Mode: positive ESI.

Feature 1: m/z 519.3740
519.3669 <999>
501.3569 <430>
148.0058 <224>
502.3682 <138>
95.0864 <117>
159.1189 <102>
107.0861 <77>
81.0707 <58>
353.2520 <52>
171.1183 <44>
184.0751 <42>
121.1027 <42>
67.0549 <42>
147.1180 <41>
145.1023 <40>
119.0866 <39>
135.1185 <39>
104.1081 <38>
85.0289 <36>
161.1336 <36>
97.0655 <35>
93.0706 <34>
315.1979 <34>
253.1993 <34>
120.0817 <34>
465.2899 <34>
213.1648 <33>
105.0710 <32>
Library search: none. Formula: undetermined. Fragments with one fitting formula: 161.1336 C12H17+, 147.1180 C11H15+, 145.1023 C11H13+, 120.0817 C8H10N+, 119.0866 C9H11+, 107.0861 C8H11+, 105.0710 C8H9+, 104.1081 C5H14NO+, 97.0655 C6H9O+, 95.0864 C7H11+, 93.0706 C7H9+, 85.0289 C4H5O2+, 81.0707 C6H9+, 67.0549 C5H7+. RT 4.7 min.

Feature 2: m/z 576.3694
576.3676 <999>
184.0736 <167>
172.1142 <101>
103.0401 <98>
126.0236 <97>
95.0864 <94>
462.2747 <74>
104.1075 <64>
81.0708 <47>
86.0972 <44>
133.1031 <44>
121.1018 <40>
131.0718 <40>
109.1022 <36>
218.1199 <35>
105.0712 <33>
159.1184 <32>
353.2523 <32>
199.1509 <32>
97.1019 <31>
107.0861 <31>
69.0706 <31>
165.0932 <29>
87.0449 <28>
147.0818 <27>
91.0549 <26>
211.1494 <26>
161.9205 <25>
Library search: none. Formula: undetermined. Fragments with one fitting formula: 121.1018 C9H13+, 109.1022 C8H13+, 107.0861 C8H11+, 105.0712 C8H9+, 104.1075 C5H14NO+, 97.1019 C7H13+, 95.0864 C7H11+, 91.0549 C7H7+, 87.0449 C4H7O2+, 86.0972 C5H12N+, 81.0708 C6H9+, 69.0706 C5H9+. Commonly read as 104.1075 (choline), 91.0549 (benzyl or tropylium), though other structures fit. RT 4.7 min.

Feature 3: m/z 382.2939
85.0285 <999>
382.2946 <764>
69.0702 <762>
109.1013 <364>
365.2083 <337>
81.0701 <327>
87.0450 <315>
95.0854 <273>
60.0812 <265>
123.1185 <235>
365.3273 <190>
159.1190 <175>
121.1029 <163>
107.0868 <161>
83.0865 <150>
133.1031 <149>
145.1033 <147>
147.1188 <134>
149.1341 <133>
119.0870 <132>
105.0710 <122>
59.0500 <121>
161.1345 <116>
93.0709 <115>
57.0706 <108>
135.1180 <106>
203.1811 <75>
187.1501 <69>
Tentative composition C22H40NO4+. Estimated probability 0.80. RT 4.7 min.
Peak assignments: 57.0706 C4H9+ | 59.0500 C3H7O+ | 60.0812 C3H10N+ | 69.0702 C5H9+ | 81.0701 C6H9+ | 83.0865 C6H11+ | 85.0285 C4H5O2+ | 87.0450 C4H7O2+ | 93.0709 C7H9+ | 95.0854 C7H11+ | 105.0710 C8H9+ | 107.0868 C8H11+ | 109.1013 C8H13+ | 135.1180 C10H15+ | 203.1811 C15H23+ | 382.2946 C22H40NO4+ precursor

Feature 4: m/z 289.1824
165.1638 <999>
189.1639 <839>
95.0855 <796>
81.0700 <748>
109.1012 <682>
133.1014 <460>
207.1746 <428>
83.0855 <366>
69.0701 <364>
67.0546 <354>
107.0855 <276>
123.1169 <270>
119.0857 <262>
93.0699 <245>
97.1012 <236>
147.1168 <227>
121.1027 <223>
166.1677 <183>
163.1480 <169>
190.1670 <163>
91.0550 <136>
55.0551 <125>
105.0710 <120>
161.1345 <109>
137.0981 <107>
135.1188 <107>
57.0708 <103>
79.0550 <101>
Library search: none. Formula candidates: C15H29O3S+ (89% of fragment height). Fragments with one fitting formula: 165.1638 C12H21+, 133.1014 C10H13+, 123.1169 C9H15+, 109.1012 C8H13+, 105.0710 C8H9+, 97.1012 C7H13+, 95.0855 C7H11+, 91.0550 C7H7+, 83.0855 C6H11+, 81.0700 C6H9+, 79.0550 C6H7+, 69.0701 C5H9+, 67.0546 C5H7+, 57.0708 C4H9+, 55.0551 C4H7+. RT 4.7 min.

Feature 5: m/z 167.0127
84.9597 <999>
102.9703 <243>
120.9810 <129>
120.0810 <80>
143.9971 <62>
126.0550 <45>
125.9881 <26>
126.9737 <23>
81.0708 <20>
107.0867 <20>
Reads as inorganic or metal-containing ion. Estimated probability 0.80. RT 4.8 min.

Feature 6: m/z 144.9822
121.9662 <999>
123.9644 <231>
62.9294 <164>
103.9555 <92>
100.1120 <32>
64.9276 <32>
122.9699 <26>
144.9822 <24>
Reads as inorganic or metal-containing ion. Estimated probability 0.80. RT 4.8 min.

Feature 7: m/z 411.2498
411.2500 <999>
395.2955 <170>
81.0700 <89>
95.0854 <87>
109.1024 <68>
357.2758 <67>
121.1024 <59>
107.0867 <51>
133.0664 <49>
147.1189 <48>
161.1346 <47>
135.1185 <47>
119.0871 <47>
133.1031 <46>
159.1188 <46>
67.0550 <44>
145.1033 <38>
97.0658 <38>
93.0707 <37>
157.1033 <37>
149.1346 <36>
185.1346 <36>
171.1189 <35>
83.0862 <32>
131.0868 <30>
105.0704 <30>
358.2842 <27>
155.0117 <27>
Tentative composition C24H36NaO4+. This scan alone may not settle the call. RT 4.9 min.

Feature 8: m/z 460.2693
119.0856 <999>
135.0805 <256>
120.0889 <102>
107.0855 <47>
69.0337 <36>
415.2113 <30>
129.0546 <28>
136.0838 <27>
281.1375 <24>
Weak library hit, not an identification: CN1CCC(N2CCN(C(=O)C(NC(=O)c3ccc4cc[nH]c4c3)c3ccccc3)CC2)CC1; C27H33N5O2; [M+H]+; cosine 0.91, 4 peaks. Formula: undetermined. Fragments with one fitting formula: 119.0856 C9H11+. RT 4.9 min.

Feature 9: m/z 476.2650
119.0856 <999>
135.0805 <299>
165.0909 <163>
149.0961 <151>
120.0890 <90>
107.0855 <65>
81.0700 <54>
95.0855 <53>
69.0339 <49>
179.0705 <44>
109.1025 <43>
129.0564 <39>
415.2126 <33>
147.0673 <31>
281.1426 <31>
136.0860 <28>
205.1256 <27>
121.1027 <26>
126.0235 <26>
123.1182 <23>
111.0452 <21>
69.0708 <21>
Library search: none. Formula: undetermined. Fragments with one fitting formula: 119.0856 C9H11+, 107.0855 C8H11+, 95.0855 C7H11+, 81.0700 C6H9+. RT 4.9 min.

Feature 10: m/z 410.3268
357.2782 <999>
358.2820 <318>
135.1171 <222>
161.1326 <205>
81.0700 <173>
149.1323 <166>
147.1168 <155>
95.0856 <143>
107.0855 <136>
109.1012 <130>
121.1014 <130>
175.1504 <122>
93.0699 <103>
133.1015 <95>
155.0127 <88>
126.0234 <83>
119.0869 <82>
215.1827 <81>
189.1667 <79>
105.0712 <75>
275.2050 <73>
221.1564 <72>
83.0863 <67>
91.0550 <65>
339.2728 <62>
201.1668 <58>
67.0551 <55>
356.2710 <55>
[M+NH4]+ of C24H40O4; probably Deoxycholic acid, CC(CCC(=O)O)C1CCC2C3CCC4CC(O)CCC4(C)C3CC(O)C12C or a near isomer. Estimated probability 0.83. RT 4.9 min.
Structure candidates for C24H40O4 [M+NH4]+, most likely first: Deoxycholic acid, CC(CCC(=O)O)C1CCC2C3CCC4CC(O)CCC4(C)C3CC(O)C12C, p=40% | Hyodeoxycholic acid, CC(CCC(=O)O)C1CCC2C3CC(O)C4CC(O)CCC4(C)C3CCC12C, p=8% | ChenoDeoxyCholic acid, CC(CCC(=O)O)C1CCC2C3C(O)CC4CC(O)CCC4(C)C3CCC12C, p=8% | CC(CCC(=O)O)C1CCC2C3CCC4CC(O)CCC4(C)C3C(O)CC12C, p=4% | 11beta,12beta-Dihydroxy-5beta-cholan-24-oic Acid, CC(CCC(=O)O)C1CCC2C3CCC4CCCCC4(C)C3C(O)C(O)C12C, p=4% | none of these, p=36%
Peak assignments: 67.0551 C5H7+ | 81.0700 C6H9+ | 83.0863 C6H11+ | 91.0550 C7H7+ | 93.0699 C7H9+ | 95.0856 C7H11+ | 105.0712 C8H9+ | 107.0855 C8H11+ | 109.1012 C8H13+ | 121.1014 C9H13+ | 133.1015 C10H13+ | 135.1171 C10H15+ | 147.1168 C11H15+ | 149.1323 C11H17+ | 161.1326 C12H17+ | 357.2782 C24H37O2+ (loss of 2 H2O + NH3)

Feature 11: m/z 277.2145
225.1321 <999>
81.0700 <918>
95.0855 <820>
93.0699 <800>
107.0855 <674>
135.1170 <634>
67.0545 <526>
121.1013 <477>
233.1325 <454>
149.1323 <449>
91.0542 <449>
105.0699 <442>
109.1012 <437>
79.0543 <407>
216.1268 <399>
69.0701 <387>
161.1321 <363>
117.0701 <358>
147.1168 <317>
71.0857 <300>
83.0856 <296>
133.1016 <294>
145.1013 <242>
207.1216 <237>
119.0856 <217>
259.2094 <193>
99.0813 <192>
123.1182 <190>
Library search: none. Formula: undetermined. Fragments with one fitting formula: 149.1323 C11H17+, 147.1168 C11H15+, 145.1013 C11H13+, 135.1170 C10H15+, 133.1016 C10H13+, 121.1013 C9H13+, 119.0856 C9H11+, 117.0701 C9H9+, 109.1012 C8H13+, 107.0855 C8H11+, 105.0699 C8H9+, 99.0813 C6H11O+, 95.0855 C7H11+, 93.0699 C7H9+, 91.0542 C7H7+, 83.0856 C6H11+, 81.0700 C6H9+, 79.0543 C6H7+, 71.0857 C5H11+, 69.0701 C5H9+, 67.0545 C5H7+. Commonly read as 91.0542 (benzyl or tropylium), though other structures fit. RT 4.9 min.

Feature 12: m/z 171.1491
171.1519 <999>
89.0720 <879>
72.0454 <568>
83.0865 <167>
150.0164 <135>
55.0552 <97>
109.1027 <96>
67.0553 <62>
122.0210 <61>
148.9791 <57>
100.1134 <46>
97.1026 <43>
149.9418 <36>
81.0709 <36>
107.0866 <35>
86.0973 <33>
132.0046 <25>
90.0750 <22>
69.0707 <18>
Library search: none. Formula candidates: C9H19N2O+ (61% of fragment height). Top candidate: [M+H]+ of C9H18N2O. Under C9H19N2O+: peaks explained: 89.0720 C3H9N2O+, 83.0865 C6H11+, 81.0709 C6H9+, 72.0454 C3H6NO+, 67.0553 C5H7+, 55.0552 C4H7+. RT 5.0 min.

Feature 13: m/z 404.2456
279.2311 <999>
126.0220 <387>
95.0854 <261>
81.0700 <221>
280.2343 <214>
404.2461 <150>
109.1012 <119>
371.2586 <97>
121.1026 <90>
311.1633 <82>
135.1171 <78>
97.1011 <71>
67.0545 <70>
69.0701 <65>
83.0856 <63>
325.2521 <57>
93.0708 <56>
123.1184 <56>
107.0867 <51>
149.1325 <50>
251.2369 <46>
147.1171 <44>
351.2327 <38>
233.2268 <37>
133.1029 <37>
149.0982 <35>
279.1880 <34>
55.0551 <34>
Tentative composition C20H38NO5S+. Estimated probability 0.68. RT 5.0 min.
Peak assignments: 67.0545 C5H7+ | 69.0701 C5H9+ | 81.0700 C6H9+ | 83.0856 C6H11+ | 93.0708 C7H9+ | 95.0854 C7H11+ | 97.1011 C7H13+ | 107.0867 C8H11+ | 109.1012 C8H13+ | 126.0220 C2H8NO3S+ | 135.1171 C10H15+ | 147.1171 C11H15+ | 149.1325 C11H17+ | 251.2369 C17H31O+ | 279.2311 C18H31O2+ | 404.2461 C20H38NO5S+ precursor

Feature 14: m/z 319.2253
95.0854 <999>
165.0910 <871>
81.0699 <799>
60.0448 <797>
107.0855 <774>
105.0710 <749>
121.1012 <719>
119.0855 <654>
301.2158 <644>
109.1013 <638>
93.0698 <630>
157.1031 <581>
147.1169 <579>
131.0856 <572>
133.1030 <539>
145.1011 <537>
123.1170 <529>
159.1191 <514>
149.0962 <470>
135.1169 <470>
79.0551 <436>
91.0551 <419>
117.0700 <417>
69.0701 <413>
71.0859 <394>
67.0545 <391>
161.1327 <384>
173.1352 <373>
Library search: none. Formula: undetermined. Neutral losses: H2O to 301.2158. Fragments with one fitting formula: 161.1327 C12H17+, 147.1169 C11H15+, 145.1011 C11H13+, 135.1169 C10H15+, 131.0856 C10H11+, 123.1170 C9H15+, 121.1012 C9H13+, 119.0855 C9H11+, 117.0700 C9H9+, 109.1013 C8H13+, 107.0855 C8H11+, 105.0710 C8H9+, 95.0854 C7H11+, 93.0698 C7H9+, 91.0551 C7H7+, 81.0699 C6H9+, 79.0551 C6H7+, 71.0859 C5H11+, 69.0701 C5H9+, 67.0545 C5H7+, 60.0448 C2H6NO+. Commonly read as 91.0551 (benzyl or tropylium), though other structures fit. RT 5.0 min.

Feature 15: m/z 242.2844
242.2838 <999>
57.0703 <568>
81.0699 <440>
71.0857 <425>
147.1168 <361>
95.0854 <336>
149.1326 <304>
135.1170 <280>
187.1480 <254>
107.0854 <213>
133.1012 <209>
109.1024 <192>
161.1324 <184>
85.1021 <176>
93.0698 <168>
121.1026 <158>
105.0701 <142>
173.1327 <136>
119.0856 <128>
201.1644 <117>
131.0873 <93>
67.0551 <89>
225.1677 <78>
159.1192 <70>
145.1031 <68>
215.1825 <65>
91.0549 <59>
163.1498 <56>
Composition C16H36N+; not identified further. This scan alone may not settle the call. RT 5.0 min.

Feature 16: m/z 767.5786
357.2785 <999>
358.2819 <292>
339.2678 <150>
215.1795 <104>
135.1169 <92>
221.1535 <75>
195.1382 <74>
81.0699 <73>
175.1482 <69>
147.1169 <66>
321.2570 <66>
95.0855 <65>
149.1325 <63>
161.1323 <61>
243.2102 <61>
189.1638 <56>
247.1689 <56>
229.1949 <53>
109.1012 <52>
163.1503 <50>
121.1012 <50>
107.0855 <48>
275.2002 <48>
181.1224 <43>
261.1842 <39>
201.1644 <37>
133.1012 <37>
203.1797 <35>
[M+H]+ of C48H78O7; a weak lead is CC(CCC(=O)OC1CCC2(C)C(CCC3C2CC(O)C2(C)C(C(C)CCC(=O)O)CCC32)C1)C1CCC2C3CCC4CC(O)CCC4(C)C3CC(O)C12C or something close to it. Estimated probability 0.51. RT 5.0 min.
Peak assignments: 81.0699 C6H9+ | 95.0855 C7H11+ | 107.0855 C8H11+ | 109.1012 C8H13+ | 121.1012 C9H13+ | 135.1169 C10H15+ | 147.1169 C11H15+ | 149.1325 C11H17+ | 161.1323 C12H17+ | 175.1482 C13H19+ | 181.1224 C11H17O2+ | 189.1638 C14H21+ | 195.1382 C12H19O2+ | 215.1795 C16H23+ | 221.1535 C14H21O2+ | 229.1949 C17H25+ | 243.2102 C18H27+ | 247.1689 C16H23O2+ | 275.2002 C18H27O2+ | 321.2570 C24H33+ | 339.2678 C24H35O+ | 357.2785 C24H37O2+

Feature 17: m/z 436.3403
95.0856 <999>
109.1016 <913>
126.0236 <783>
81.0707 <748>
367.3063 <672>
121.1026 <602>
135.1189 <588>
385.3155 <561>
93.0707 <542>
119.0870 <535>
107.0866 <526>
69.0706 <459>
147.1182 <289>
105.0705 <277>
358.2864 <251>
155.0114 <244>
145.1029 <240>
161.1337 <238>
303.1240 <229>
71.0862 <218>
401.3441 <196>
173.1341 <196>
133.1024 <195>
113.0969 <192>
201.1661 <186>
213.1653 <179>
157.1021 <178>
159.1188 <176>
Tentative composition C26H46NO4+. Estimated probability 0.76. RT 5.0 min.
Peak assignments: 69.0706 C5H9+ | 71.0862 C5H11+ | 81.0707 C6H9+ | 93.0707 C7H9+ | 95.0856 C7H11+ | 105.0705 C8H9+ | 107.0866 C8H11+ | 109.1016 C8H13+ | 113.0969 C7H13O+ | 133.1024 C10H13+ | 147.1182 C11H15+ | 157.1021 C12H13+ | 161.1337 C12H17+ | 213.1653 C16H21+

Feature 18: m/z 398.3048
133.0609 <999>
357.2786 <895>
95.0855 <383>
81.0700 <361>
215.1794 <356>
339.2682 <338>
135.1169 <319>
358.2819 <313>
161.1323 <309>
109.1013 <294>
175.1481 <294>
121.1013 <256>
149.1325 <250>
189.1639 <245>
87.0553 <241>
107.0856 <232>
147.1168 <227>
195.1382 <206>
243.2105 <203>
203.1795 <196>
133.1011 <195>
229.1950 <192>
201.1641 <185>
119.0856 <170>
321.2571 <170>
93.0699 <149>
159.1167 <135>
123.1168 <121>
Tentative composition C26H40NO2+. Estimated probability 0.65. RT 5.0 min.
Structure candidates for C26H43NO4 [M+H-2H2O]+, most likely first: CC(=O)NC1CC2CC(O)CCC2(C)C2CCC3(C)C(C(C)CCC(=O)O)CCC3C12, p=10% | CC(=O)NC1CCC2(C)C(C1)CC(O)C1C2CCC2(C)C(C(C)CCC(=O)O)CCC12 (in silico), p=7% | none of these, p=83%
Peak assignments: 81.0700 C6H9+ | 93.0699 C7H9+ | 95.0855 C7H11+ | 107.0856 C8H11+ | 109.1013 C8H13+ | 119.0856 C9H11+ | 121.1013 C9H13+ | 123.1168 C9H15+ | 133.1011 C10H13+ | 135.1169 C10H15+ | 147.1168 C11H15+ | 149.1325 C11H17+ | 159.1167 C12H15+ | 161.1323 C12H17+ | 175.1481 C13H19+ | 189.1639 C14H21+ | 195.1382 C12H19O2+ | 201.1641 C15H21+ | 203.1795 C15H23+ | 215.1794 C16H23+ | 229.1950 C17H25+ | 243.2105 C18H27+ | 321.2571 C24H33+ (loss of C2H7NO2) | 339.2682 C24H35O+ (loss of C2H5NO) | 357.2786 C24H37O2+ (loss of C2H3N)

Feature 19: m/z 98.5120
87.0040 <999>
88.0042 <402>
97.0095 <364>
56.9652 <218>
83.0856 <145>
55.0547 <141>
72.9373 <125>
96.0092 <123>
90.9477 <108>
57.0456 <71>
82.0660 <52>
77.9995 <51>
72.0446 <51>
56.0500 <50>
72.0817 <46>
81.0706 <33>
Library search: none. Formula: undetermined. RT 5.0 min.

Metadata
Sample origin: Mus musculus
Instrument: Q-Exactive
Preparation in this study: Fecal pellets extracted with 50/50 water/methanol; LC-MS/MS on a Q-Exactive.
Sample: cage: 12; medium: high-fat diet; treatment: room air control; setting: On counter; extract: 50/50 water/methanol; material: feces; time: collection 5; genotype: LDLR knockout; dose: 4 weeks; latitude and longitude as deposited: 32.84 N, 117.26 W
Data set: Mouse Fecal Metabolites
